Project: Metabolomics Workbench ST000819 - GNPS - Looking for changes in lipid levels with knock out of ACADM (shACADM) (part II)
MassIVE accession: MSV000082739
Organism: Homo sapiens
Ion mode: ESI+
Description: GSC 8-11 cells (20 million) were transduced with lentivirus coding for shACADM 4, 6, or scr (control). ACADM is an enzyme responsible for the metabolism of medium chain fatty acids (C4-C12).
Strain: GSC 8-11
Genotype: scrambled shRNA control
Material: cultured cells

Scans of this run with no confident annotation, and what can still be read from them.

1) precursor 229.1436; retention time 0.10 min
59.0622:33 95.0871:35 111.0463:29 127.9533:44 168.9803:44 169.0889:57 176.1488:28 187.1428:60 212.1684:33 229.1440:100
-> Tentative composition C12H21O4+. The call may need more than this one scan. Much of the strong signal is not assigned to this ion.

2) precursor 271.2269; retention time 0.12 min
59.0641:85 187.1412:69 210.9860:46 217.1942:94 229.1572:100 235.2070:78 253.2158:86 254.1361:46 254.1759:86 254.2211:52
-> Tentative composition C16H31O3+.

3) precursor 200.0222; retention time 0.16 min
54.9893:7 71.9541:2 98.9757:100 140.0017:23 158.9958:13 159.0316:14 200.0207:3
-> Likely calcium adduct ion: CaC6H10NO4+. (p = 0.80)
